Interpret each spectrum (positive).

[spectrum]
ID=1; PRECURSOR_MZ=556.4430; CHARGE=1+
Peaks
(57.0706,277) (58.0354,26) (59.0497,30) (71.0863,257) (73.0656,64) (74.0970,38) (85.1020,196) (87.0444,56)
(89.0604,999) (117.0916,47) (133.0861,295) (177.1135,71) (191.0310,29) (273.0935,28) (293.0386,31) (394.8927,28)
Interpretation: Likely Octaethylene glycol monododecyl ether, CCCCCCCCCCCCOCCOCCOCCOCCOCCOCCOCCOCCO or a close isomer (C28H58O9, [M+NH4]+). Class: Organooxygen compounds. Confidence 0.74. RT = 12.1 min.
Ranked candidates for C28H58O9 [M+NH4]+: Octaethylene glycol monododecyl ether, CCCCCCCCCCCCOCCOCCOCCOCCOCCOCCOCCOCCO (74%); not listed (26%)
Annotated peaks: m/z 177.1135 C8H17O4+; m/z 133.0861 C6H13O3+; m/z 117.0916 C6H13O2+; m/z 89.0604 C4H9O2+; m/z 87.0444 C4H7O2+; m/z 85.1020 C6H13+; m/z 73.0656 C4H9O+; m/z 71.0863 C5H11+; m/z 57.0706 C4H9+

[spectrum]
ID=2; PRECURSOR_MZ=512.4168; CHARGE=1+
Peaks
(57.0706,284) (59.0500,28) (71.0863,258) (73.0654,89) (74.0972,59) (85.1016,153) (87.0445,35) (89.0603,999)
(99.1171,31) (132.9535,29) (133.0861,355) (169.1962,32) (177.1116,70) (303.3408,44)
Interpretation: Tentatively Dodecylheptaglycol, CCCCCCCCCCCCOCCOCCOCCOCCOCCOCCOCCO or a related isomer (C26H54O8, [M+NH4]+). Class: Organooxygen compounds. Confidence 0.52. RT = 12.1 min.
Ranked candidates for C26H54O8 [M+NH4]+: Dodecylheptaglycol, CCCCCCCCCCCCOCCOCCOCCOCCOCCOCCOCCO (52%); not listed (48%)
Annotated peaks: m/z 133.0861 C6H13O3+; m/z 89.0603 C4H9O2+; m/z 85.1016 C6H13+; m/z 73.0654 C4H9O+; m/z 71.0863 C5H11+; m/z 57.0706 C4H9+

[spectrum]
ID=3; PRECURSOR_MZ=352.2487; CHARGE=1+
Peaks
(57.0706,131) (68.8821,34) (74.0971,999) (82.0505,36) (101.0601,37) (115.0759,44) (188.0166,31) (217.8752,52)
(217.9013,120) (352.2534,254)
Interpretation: Ion formula probably C20H34NO4+. Confidence 0.71. RT = 12.0 min.
Annotated peaks: m/z 352.2534 precursor; m/z 115.0759 C6H11O2+; m/z 74.0971 C4H12N+; m/z 57.0706 C4H9+

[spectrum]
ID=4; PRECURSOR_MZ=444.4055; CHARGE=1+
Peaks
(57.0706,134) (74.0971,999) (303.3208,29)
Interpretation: Ion formula probably C26H54NO4+. This scan alone may not settle the call. Confidence 0.76. RT = 12.2 min.
Annotated peaks: m/z 74.0971 C4H12N+; m/z 57.0706 C4H9+

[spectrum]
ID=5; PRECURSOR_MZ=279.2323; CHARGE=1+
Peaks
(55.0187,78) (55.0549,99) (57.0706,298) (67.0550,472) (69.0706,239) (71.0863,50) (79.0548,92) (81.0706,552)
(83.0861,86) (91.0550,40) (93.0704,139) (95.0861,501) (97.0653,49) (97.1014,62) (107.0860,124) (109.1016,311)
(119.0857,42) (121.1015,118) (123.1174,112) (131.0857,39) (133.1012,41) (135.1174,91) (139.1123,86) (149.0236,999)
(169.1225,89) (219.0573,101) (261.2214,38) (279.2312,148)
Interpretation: Composition C18H31O2+; not identified further. Class: Fatty Acyls. Confidence 1.00. RT = 11.9 min.
Annotated peaks: m/z 279.2312 precursor; m/z 169.1225 C10H17O2+; m/z 139.1123 C9H15O+; m/z 135.1174 C10H15+; m/z 133.1012 C10H13+; m/z 123.1174 C9H15+; m/z 121.1015 C9H13+; m/z 119.0857 C9H11+; m/z 109.1016 C8H13+; m/z 107.0860 C8H11+; m/z 97.1014 C7H13+; m/z 97.0653 C6H9O+; m/z 95.0861 C7H11+; m/z 93.0704 C7H9+; m/z 83.0861 C6H11+; m/z 81.0706 C6H9+; m/z 79.0548 C6H7+; m/z 71.0863 C5H11+; m/z 69.0706 C5H9+; m/z 67.0550 C5H7+; m/z 57.0706 C4H9+; m/z 55.0549 C4H7+; m/z 55.0187 C3H3O+

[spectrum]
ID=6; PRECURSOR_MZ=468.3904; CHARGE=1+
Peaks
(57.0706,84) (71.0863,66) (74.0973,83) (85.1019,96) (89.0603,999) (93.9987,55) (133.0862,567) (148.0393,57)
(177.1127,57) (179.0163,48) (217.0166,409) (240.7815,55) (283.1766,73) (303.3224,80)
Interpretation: Tentatively Hexaethylene glycol monododecyl ether, CCCCCCCCCCCCOCCOCCOCCOCCOCCOCCO or a related isomer (C24H50O7, [M+NH4]+). Class: Organooxygen compounds. Confidence 0.56. RT = 12.1 min.
Ranked candidates for C24H50O7 [M+NH4]+: Hexaethylene glycol monododecyl ether, CCCCCCCCCCCCOCCOCCOCCOCCOCCOCCO (56%); not listed (44%)
Annotated peaks: m/z 283.1766 C12H27O7+; m/z 85.1019 C6H13+; m/z 71.0863 C5H11+; m/z 57.0706 C4H9+

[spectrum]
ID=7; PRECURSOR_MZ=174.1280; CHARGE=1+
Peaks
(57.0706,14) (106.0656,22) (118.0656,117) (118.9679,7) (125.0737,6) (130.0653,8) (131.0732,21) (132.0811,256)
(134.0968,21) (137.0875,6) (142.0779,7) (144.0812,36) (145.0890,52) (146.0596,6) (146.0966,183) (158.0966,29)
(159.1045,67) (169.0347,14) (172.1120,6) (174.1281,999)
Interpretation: [M+H]+ of C12H15N, probably 2,2,4-Trimethyl-1,2-dihydroquinoline, CC1=CC(C)(C)Nc2ccccc21. Class: Quinolines and derivatives. Confidence 0.85. RT = 12.1 min.
Ranked candidates for C12H15N [M+H]+: 2,2,4-Trimethyl-1,2-dihydroquinoline, CC1=CC(C)(C)Nc2ccccc21 (85%); not listed (15%)
Annotated peaks: m/z 174.1281 precursor; m/z 159.1045 C11H13N+•; m/z 158.0966 C11H12N+ (loss of CH4); m/z 146.0966 C10H12N+ (loss of C2H4); m/z 145.0890 C10H11N+•; m/z 144.0812 C10H10N+ (loss of C2H6); m/z 134.0968 C9H12N+ (loss of C3H4); m/z 132.0811 C9H10N+ (loss of C3H6); m/z 118.0656 C8H8N+ (loss of C4H8); m/z 106.0656 C7H8N+ (loss of C5H8); m/z 57.0706 C4H9+

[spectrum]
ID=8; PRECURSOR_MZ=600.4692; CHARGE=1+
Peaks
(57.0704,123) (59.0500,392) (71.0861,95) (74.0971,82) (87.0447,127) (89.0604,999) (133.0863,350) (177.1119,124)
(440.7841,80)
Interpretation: Likely Polidocanol, CCCCCCCCCCCCOCCOCCOCCOCCOCCOCCOCCOCCOCCO or a close isomer (C30H62O10, [M+NH4]+). Class: Organooxygen compounds. Confidence 0.85. RT = 12.0 min.
Ranked candidates for C30H62O10 [M+NH4]+: Polidocanol, CCCCCCCCCCCCOCCOCCOCCOCCOCCOCCOCCOCCOCCO (85%); not listed (15%)
Annotated peaks: m/z 133.0863 C6H13O3+; m/z 89.0604 C4H9O2+; m/z 87.0447 C4H7O2+; m/z 71.0861 C5H11+; m/z 59.0500 C3H7O+; m/z 57.0704 C4H9+

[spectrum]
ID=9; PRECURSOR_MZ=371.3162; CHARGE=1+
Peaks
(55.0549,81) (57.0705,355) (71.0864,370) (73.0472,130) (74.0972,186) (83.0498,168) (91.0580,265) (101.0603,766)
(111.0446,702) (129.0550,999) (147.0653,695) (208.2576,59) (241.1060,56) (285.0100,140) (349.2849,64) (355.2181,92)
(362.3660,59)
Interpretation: [M+H]+ of C22H42O4, probably Di(2-ethylhexyl) adipate, CCCCC(CC)COC(=O)CCCCC(=O)OCC(CC)CCCC. Class: Fatty Acyls. Confidence 0.87. RT = 12.0 min.
Ranked candidates for C22H42O4 [M+H]+: Di(2-ethylhexyl) adipate, CCCCC(CC)COC(=O)CCCCC(=O)OCC(CC)CCCC (87%); not listed (13%)
Annotated peaks: m/z 147.0653 C6H11O4+; m/z 129.0550 C6H9O3+; m/z 111.0446 C6H7O2+; m/z 101.0603 C5H9O2+; m/z 83.0498 C5H7O+; m/z 71.0864 C5H11+; m/z 57.0705 C4H9+; m/z 55.0549 C4H7+

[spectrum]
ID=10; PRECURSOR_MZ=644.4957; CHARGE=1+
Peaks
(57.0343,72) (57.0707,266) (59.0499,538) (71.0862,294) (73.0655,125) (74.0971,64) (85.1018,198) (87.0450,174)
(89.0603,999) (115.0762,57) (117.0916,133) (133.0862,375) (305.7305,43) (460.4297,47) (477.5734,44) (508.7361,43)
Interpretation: Tentatively CCCCCCCCCCCCOCCOCCOCCOCCOCCOCCOCCOCCOCCOCCO or a related isomer (C32H66O11, [M+NH4]+). Class: Organooxygen compounds. Confidence 0.50. RT = 12.0 min.
Ranked candidates for C32H66O11 [M+NH4]+: CCCCCCCCCCCCOCCOCCOCCOCCOCCOCCOCCOCCOCCOCCO (50%); not listed (50%)
Annotated peaks: m/z 133.0862 C6H13O3+; m/z 117.0916 C6H13O2+; m/z 115.0762 C6H11O2+; m/z 89.0603 C4H9O2+; m/z 87.0450 C4H7O2+; m/z 85.1018 C6H13+; m/z 73.0655 C4H9O+; m/z 71.0862 C5H11+; m/z 59.0499 C3H7O+; m/z 57.0707 C4H9+; m/z 57.0343 C3H5O+

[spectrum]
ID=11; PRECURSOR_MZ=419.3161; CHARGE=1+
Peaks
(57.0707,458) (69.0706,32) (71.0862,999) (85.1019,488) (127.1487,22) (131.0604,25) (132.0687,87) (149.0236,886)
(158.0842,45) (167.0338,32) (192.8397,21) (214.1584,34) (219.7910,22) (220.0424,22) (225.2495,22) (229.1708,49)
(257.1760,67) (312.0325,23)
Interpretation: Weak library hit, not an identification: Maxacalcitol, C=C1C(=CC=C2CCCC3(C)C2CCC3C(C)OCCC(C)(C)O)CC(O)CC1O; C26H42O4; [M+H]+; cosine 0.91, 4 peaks. Candidate ion formulas, none certain: C26H43O4+ (52% of fragment height). The first would be C26H42O4 as [M+H]+. Under C26H43O4+: fragment formulas: 257.1760 C14H25O4+, 149.0236 C8H5O3+, 85.1019 C6H13+, 71.0862 C5H11+, 57.0707 C4H9+. RT = 12.1 min

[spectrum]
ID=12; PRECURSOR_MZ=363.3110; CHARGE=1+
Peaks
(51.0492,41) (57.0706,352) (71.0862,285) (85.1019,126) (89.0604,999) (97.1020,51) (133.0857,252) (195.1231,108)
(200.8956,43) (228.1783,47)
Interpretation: Likely 3,6,9,12-Tetraoxatetracosan-1-ol, CCCCCCCCCCCCOCCOCCOCCOCCO or a close isomer (C20H42O5, [M+H]+). Class: Organooxygen compounds. Confidence 0.90. RT = 12.2 min.
Ranked candidates for C20H42O5 [M+H]+: 3,6,9,12-Tetraoxatetracosan-1-ol, CCCCCCCCCCCCOCCOCCOCCOCCO (90%); not listed (10%)
Annotated peaks: m/z 195.1231 C8H19O5+; m/z 97.1020 C7H13+; m/z 85.1019 C6H13+; m/z 71.0862 C5H11+; m/z 57.0706 C4H9+

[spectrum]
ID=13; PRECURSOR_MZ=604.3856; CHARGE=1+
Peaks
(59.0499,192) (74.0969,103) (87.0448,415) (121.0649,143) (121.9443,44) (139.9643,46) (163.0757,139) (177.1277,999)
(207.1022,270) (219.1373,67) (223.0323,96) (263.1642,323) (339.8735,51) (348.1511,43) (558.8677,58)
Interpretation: Tentatively Cc1cc(CCC(=O)OCCOCCOCCOC(=O)CCc2cc(C)c(O)c(C(C)(C)C)c2)cc(C(C)(C)C)c1O (C34H50O8, [M+NH4]+). Class: Benzene and substituted derivatives. Confidence 0.69. RT = 12.1 min.
Ranked candidates for C34H50O8 [M+NH4]+: Cc1cc(CCC(=O)OCCOCCOCCOC(=O)CCc2cc(C)c(O)c(C(C)(C)C)c2)cc(C(C)(C)C)c1O (69%); not listed (31%)
Annotated peaks: m/z 207.1022 C12H15O3+; m/z 177.1277 C12H17O+; m/z 163.0757 C10H11O2+; m/z 121.0649 C8H9O+; m/z 87.0448 C4H7O2+; m/z 59.0499 C3H7O+

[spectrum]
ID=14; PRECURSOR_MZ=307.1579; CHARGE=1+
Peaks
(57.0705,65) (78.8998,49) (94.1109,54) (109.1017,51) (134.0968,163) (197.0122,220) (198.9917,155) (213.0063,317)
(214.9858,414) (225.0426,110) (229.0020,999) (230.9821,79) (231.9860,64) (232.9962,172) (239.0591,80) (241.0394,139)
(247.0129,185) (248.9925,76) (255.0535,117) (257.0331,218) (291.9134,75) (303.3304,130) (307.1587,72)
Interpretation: By mass alone: 134.0968 C9H12N+, 109.1017 C8H13+, 57.0705 C4H9+. RT = 12.1 min

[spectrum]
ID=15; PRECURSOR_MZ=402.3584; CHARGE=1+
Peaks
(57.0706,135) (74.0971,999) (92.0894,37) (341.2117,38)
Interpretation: Ion formula probably C23H48NO4+. Confidence 0.89. RT = 12.0 min.
Annotated peaks: m/z 57.0706 C4H9+

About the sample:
Mass spectrometer: Q Exactive HF
This injection: run type: standard
Project: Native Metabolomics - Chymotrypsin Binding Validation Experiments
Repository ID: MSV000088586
